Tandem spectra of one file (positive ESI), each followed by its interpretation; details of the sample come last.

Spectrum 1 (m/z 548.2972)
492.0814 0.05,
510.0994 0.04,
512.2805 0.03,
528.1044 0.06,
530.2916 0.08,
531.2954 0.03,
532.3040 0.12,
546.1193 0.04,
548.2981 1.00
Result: Precursor loses H2O to 530.2916, 2 H2O to 512.2805. Observed at 5.9 min.

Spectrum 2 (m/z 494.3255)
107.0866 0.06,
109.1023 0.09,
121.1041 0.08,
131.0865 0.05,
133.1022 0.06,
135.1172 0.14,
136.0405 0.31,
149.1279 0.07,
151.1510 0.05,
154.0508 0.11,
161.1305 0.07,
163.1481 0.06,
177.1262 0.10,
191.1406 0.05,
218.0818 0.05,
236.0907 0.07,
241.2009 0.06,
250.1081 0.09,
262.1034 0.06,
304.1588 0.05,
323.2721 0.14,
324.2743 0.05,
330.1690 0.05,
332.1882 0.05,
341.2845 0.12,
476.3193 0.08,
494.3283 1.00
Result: Likely formula C31H45NO5 ([M+H-H2O]+, ion C31H44NO4+). A better scan would help confirm this. Estimated probability 0.75. Observed at 6.0 min.
Peak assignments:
  107.0866: C8H11+
  109.1023: C8H13+
  131.0865: C10H11+
  133.1022: C10H13+
  135.1172: C10H15+
  136.0405: C7H6NO2+
  154.0508: C7H8NO3+
  163.1481: C12H19+
  218.0818: C12H12NO3+
  236.0907: C12H14NO4+
  250.1081: C13H16NO4+
  323.2721: C24H35+ (loss of C7H9NO4)
  330.1690: C19H24NO4+ (loss of C12H20)
  332.1882: C19H26NO4+ (loss of C12H18)
  341.2845: C24H37O+ (loss of C7H7NO3)
  476.3193: C31H42NO3+ (loss of H2O)
  494.3283: C31H44NO4+ (precursor)
Ranked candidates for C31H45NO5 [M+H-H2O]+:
  CC(CCC(=O)Nc1ccc(O)c(C(=O)O)c1)C1CCC2C3CCC4CC(O)CCC4(C)C3CCC12C (in silico) (9%)
  CC(CCC(=O)O)C1CCC2C3CCC4CC(Nc5c(O)cccc5C(=O)O)CCC4(C)C3CCC12C (5%)
  something else (86%)

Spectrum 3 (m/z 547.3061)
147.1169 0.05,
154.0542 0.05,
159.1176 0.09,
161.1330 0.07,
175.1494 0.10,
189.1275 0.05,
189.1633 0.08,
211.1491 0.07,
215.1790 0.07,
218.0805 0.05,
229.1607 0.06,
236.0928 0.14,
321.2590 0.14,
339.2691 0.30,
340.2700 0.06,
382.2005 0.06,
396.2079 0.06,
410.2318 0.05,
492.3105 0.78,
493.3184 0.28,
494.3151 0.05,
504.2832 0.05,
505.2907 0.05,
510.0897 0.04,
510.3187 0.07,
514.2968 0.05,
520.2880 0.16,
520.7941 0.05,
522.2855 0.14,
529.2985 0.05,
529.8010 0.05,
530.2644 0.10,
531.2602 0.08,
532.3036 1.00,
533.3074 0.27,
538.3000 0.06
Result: Small ions: 161.1330 C12H17+, 159.1176 C12H15+. Observed at 6.2 min.

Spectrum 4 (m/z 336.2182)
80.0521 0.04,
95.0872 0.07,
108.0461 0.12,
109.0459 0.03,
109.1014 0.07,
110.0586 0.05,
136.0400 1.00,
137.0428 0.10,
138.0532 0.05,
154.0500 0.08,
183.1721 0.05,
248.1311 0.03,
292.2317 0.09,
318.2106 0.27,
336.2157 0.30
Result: [M+H]+ of C19H29NO4; probably 5-(dodecanoylamino)-2-hydroxybenzoic acid, CCCCCCCCCCCC(=O)Nc1ccc(O)c(C(=O)O)c1 or a near isomer. Class: Benzene and substituted derivatives. Estimated probability 0.73. Observed at 6.9 min.
Peak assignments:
  95.0872: C7H11+
  108.0461: C6H6NO+
  109.1014: C8H13+
  136.0400: C7H6NO2+
  154.0500: C7H8NO3+ (loss of C12H22O)
  336.2157: C19H30NO4+ (precursor)
Ranked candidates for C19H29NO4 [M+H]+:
  5-(dodecanoylamino)-2-hydroxybenzoic acid, CCCCCCCCCCCC(=O)Nc1ccc(O)c(C(=O)O)c1 (73%)
  something else (27%)

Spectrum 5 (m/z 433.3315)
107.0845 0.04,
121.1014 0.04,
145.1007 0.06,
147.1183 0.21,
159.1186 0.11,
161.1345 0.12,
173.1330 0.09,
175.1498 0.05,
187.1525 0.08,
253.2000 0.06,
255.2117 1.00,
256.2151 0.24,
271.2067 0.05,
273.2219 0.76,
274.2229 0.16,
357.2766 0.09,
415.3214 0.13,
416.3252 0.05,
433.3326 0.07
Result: Tentatively Barbourgenin, CC1C2C(CC3C4CCC5CC(O)CCC5(C)C4CCC32C)OC12CCC(CO)CO2 or a related isomer (C27H44O4, [M+H]+). Estimated probability 0.50. Observed at 7.0 min.
Peak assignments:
  121.1014: C9H13+
  145.1007: C11H13+
  147.1183: C11H15+
  159.1186: C12H15+
  161.1345: C12H17+
  173.1330: C13H17+
  175.1498: C13H19+
  255.2117: C19H27+ (loss of C8H18O4)
  271.2067: C19H27O+ (loss of C8H18O3)
  273.2219: C19H29O+ (loss of C8H16O3)
  415.3214: C27H43O3+ (loss of H2O)
  433.3326: C27H45O4+ (precursor)

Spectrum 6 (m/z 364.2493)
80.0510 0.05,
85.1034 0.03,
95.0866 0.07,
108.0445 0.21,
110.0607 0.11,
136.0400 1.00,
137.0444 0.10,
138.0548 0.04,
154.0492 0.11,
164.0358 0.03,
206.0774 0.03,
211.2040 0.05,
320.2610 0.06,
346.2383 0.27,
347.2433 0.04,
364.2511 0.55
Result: [M+H]+ of C21H33NO4; probably 2-hydroxy-5-(tetradecanoylamino)benzoic acid, CCCCCCCCCCCCCC(=O)Nc1ccc(O)c(C(=O)O)c1 or a near isomer. Class: Benzene and substituted derivatives. Estimated probability 0.77. Observed at 7.6 min.
Peak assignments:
  80.0510: C5H6N+
  95.0866: C7H11+
  108.0445: C6H6NO+
  110.0607: C6H8NO+
  136.0400: C7H6NO2+
  138.0548: C7H8NO2+
  154.0492: C7H8NO3+
  320.2610: C20H34NO2+ (loss of CO2)
  346.2383: C21H32NO3+ (loss of H2O)
  364.2511: C21H34NO4+ (precursor)
Ranked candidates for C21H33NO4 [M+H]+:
  2-hydroxy-5-(tetradecanoylamino)benzoic acid, CCCCCCCCCCCCCC(=O)Nc1ccc(O)c(C(=O)O)c1 (77%)
  something else (23%)

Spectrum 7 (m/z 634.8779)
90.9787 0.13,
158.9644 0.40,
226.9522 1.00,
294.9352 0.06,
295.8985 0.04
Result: Reads as inorganic or metal-containing ion. Estimated probability 0.80. Observed at 11.8 min.

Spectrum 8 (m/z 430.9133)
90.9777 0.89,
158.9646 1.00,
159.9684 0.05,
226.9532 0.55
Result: Reads as inorganic or metal-containing ion. Estimated probability 0.80. Observed at 12.2 min.

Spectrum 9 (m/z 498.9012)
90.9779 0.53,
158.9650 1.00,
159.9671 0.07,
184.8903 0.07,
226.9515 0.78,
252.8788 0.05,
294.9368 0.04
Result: Probably not a sample metabolite as such: salt cluster ion, C7H3O10F6Na6+. Estimated probability 0.96. Observed at 12.2 min.

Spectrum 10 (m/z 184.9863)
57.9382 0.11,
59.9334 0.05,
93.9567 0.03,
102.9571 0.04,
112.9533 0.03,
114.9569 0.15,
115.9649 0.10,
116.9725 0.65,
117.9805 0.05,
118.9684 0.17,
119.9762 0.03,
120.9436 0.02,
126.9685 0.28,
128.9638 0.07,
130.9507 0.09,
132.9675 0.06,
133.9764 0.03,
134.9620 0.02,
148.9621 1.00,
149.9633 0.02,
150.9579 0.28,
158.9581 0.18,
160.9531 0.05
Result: Reads as inorganic or metal-containing ion. Estimated probability 0.80. Observed at 12.2 min.

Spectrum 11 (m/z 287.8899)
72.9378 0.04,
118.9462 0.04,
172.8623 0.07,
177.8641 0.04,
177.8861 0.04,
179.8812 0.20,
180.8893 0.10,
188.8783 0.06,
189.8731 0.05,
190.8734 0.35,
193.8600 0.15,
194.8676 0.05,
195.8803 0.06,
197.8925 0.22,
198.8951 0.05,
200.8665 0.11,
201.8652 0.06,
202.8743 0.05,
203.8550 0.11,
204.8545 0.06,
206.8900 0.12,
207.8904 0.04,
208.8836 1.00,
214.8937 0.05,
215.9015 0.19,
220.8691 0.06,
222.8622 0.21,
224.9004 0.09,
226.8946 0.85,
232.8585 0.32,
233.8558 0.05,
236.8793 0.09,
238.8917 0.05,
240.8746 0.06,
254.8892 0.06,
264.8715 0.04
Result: Reads as inorganic or metal-containing ion. Estimated probability 0.80. Observed at 12.4 min.

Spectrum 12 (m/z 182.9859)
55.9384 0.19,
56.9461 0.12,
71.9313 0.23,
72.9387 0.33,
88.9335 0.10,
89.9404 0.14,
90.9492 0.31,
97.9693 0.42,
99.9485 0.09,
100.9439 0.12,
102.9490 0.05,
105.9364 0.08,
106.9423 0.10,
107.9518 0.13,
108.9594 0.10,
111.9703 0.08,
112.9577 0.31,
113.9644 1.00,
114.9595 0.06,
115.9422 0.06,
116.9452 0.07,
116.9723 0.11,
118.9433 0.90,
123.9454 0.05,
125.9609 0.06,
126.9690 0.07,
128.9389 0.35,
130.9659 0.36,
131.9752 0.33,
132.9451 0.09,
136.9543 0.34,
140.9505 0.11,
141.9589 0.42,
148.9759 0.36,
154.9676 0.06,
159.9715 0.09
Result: Reads as inorganic or metal-containing ion. Estimated probability 0.80. Observed at 12.4 min.

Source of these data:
Species: Homo sapiens
Mass spectrometer: impact
Study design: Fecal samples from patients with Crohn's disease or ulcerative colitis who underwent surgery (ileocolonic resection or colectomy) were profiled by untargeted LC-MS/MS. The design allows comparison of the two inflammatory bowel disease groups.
Run details: clinical group: Crohn's disease; treatment: surgery (ileocolonic resection or colectomy); material: feces
Dataset: SEED Grants - IBD Fecal
Tags: GNPS, IBD, Fecal, Metabolomics
